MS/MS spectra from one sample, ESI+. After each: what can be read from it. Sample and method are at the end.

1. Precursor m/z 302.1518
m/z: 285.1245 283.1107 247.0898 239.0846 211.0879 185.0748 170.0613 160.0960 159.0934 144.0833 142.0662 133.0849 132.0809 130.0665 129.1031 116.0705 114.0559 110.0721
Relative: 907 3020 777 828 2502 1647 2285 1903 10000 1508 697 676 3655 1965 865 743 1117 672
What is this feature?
Best ion formula, uncertain: C16H20N3O3+. This scan alone may not settle the call. Some main peaks are unassigned, so the spectrum may be mixed. tR 3.3 min.

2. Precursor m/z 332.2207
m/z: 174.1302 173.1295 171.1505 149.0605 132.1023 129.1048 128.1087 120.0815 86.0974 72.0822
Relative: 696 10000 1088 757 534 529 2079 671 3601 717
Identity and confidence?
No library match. No formula scored well. Small ions: 132.1023 C6H14NO2+, 120.0815 C8H10N+. tR 3.3 min.

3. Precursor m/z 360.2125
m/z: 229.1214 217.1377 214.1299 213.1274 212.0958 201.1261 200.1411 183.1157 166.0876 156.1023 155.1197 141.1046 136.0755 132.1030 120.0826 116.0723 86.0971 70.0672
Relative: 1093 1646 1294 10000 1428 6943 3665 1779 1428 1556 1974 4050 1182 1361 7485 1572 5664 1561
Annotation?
Composition C16H30N3O6+; not identified further. This scan alone may not settle the call. tR 3.5 min.

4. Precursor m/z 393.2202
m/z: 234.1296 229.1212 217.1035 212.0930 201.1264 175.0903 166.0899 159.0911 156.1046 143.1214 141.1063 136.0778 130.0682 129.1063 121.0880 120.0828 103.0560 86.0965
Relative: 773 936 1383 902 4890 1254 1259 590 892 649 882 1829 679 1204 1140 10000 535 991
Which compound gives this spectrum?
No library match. No formula scored well. Small ions: 159.0911 C10H11N2+, 86.0965 C5H12N+. tR 3.8 min.

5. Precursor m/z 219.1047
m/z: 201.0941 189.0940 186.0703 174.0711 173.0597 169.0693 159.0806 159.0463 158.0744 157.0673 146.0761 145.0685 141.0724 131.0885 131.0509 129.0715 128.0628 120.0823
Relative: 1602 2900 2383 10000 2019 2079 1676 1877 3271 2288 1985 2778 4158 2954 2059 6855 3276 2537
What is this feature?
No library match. No formula scored well. Mass differences fit H2O to 201.0941, CH2O to 189.0940. tR 3.9 min.

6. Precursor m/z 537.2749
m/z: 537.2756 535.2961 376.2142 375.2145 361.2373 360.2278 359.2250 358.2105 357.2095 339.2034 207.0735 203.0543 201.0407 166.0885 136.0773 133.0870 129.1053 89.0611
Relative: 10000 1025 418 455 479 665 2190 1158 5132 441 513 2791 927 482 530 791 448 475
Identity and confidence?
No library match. No formula scored well. Mass differences fit C6H12O6 to 357.2095. tR 4.5 min.

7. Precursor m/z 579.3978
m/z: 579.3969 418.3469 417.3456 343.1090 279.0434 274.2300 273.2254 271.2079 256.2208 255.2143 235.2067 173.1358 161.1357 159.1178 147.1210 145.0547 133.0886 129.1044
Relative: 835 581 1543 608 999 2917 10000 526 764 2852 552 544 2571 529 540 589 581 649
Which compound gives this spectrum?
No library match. No formula scored well. Mass differences fit C6H10O5 to 417.3456. Small ions: 159.1178 C12H15+. tR 4.5 min.

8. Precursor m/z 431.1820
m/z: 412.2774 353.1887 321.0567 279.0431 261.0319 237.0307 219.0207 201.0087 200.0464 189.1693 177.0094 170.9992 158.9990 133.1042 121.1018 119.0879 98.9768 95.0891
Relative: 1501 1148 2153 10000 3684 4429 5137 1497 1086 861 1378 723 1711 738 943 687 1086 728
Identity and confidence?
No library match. No formula scored well. Small ions: 121.1018 C9H13+. tR 4.6 min.

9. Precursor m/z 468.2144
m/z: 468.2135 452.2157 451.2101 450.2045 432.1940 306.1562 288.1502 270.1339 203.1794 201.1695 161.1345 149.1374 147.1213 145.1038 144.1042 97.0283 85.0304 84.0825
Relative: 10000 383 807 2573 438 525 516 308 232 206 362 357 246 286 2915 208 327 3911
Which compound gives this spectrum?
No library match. No formula scored well. Mass differences fit H2O to 450.2045, 2 H2O to 432.1940, C6H12O6 to 288.1502. tR 4.8 min.

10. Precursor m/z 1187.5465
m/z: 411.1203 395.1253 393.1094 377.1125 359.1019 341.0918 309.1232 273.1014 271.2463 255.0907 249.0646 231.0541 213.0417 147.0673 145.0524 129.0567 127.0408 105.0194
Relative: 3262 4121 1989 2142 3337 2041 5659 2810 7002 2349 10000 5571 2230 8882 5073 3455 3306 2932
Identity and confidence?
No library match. No formula scored well. tR 4.8 min.

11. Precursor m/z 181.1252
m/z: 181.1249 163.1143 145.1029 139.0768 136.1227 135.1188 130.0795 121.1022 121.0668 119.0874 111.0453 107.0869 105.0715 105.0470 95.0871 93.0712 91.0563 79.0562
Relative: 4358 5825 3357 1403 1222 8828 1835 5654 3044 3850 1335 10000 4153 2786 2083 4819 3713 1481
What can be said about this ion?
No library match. No formula scored well. Mass differences fit H2O to 163.1143, 2 H2O to 145.1029, CH2O2 to 135.1188. tR 5.2 min.

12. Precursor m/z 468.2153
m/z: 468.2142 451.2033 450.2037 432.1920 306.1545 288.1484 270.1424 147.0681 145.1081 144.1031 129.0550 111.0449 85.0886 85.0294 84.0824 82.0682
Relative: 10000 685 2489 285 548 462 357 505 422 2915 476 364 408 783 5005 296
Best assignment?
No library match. No formula scored well. Mass differences fit H2O to 450.2037. Small ions: 129.0550 C6H9O3+, 111.0449 C6H7O2+, 85.0294 C4H5O2+. tR 5.4 min.

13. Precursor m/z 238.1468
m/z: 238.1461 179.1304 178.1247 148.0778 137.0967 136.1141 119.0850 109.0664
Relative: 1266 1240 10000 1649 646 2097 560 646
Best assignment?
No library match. No formula scored well. Mass differences fit C2H4O2 to 178.1247. tR 5.4 min.

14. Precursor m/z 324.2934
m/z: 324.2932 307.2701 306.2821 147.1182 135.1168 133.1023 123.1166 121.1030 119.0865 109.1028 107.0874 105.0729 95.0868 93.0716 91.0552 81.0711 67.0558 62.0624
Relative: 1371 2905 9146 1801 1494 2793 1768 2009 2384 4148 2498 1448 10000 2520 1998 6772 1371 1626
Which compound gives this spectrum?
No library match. No formula scored well. Mass differences fit H2O to 306.2821. Small ions: 123.1166 C9H15+, 119.0865 C9H11+, 91.0552 C7H7+. Commonly read as 91.0552 (benzyl or tropylium), though other structures fit. tR 7.7 min.

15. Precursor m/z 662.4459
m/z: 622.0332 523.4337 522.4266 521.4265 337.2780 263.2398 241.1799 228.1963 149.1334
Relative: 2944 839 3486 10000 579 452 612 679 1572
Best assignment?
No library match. Tentative formulas, best first: C34H64NO11+ (80% of fragment height). Mass differences fit C2H8NO4P to 521.4265. Small ions: 149.1334 C11H17+. tR 7.8 min.

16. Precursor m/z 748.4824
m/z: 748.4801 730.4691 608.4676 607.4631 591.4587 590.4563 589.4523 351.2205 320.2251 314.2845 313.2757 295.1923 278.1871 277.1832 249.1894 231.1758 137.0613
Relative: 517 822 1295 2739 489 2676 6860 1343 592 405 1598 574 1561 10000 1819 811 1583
ann: [C38H71NO11P+ (precursor)] [C38H69NO10P+ (H2O lost)] - - - - - [C23H29NO2+•] - [C22H36N+] [C19H37O3+] - - [C20H23N+•] - - -
Annotation?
Best ion formula, uncertain: C38H71NO11P+. tR 8.4 min.

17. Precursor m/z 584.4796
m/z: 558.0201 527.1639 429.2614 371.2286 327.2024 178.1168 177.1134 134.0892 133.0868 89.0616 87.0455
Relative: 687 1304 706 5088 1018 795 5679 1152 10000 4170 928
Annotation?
Best ion formula, uncertain: C36H67KNO2+. Another ion of the same compound would help confirm this. Some main peaks are unassigned, so the spectrum may be mixed. tR 8.5 min.

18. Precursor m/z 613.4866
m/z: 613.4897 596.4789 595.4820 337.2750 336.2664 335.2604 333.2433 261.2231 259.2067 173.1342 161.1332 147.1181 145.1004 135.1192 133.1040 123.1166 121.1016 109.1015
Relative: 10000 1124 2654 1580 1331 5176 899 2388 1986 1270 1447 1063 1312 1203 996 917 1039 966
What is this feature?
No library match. No formula scored well. Small ions: 161.1332 C12H17+, 145.1004 C11H13+, 123.1166 C9H15+, 121.1016 C9H13+, 109.1015 C8H13+. tR 9.6 min.

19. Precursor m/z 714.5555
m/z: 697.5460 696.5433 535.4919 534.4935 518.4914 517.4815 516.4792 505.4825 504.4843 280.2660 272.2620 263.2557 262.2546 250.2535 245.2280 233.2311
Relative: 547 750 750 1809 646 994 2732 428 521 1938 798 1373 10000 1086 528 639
ann: - [C40H74NO8+ (H2O lost)] - - [C34H64NO2+] - [C34H62NO2+] - - - - - [C18H32N+] [C17H32N+] - -
Best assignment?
Tentatively the lipid HexCer 34:2;O3 (C40H75NO9, [M+H]+). (p = 0.53). tR 10.0 min.

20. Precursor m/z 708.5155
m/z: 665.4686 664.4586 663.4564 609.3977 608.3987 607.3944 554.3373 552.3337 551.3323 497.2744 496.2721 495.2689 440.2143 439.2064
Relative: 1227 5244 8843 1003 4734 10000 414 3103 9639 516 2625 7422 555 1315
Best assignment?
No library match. Tentative formulas, best first: C51H66NO+ (73% of fragment height). Mass differences fit C2H7N to 663.4564. tR 11.8 min.

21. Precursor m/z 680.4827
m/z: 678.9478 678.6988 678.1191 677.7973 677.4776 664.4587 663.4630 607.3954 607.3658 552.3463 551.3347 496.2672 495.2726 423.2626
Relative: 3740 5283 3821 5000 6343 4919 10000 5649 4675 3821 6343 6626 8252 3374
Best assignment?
Best ion formula, uncertain: C42H67NO4P+. This scan alone may not settle the call. Some main peaks are unassigned, so the spectrum may be mixed. tR 11.8 min.

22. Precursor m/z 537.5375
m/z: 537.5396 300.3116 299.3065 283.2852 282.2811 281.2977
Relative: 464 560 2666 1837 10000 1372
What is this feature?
Best ion formula, uncertain: C34H69N2O2+. This scan alone may not settle the call. tR 12.0 min.

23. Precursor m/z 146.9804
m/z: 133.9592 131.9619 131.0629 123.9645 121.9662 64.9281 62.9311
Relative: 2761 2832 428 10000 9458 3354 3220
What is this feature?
Likely inorganic or metal-containing ion. (p = 0.80). tR 13.1 min.

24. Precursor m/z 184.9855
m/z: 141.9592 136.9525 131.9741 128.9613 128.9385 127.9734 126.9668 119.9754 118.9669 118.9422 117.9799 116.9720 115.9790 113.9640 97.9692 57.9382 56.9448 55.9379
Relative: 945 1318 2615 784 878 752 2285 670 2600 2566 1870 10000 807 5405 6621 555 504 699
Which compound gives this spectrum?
Likely inorganic or metal-containing ion. This scan alone may not settle the call. (p = 0.78). tR 13.3 min.

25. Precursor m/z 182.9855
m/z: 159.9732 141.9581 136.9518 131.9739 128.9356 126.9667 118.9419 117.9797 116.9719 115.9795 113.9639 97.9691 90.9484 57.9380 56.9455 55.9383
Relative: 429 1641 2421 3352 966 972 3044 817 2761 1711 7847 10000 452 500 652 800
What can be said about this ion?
Likely inorganic or metal-containing ion. (p = 0.80). tR 13.3 min.

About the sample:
Source given for the study: food metagenome
Mass spectrometer: maXis
Extract: ethanol-water (19:1)
Setting: solid material, frozen
Method: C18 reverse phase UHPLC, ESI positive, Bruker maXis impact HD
Food category: food_source_plant
Material: Vegetables_pickled
Project: GFOP - Food - Beverage - Data set 1
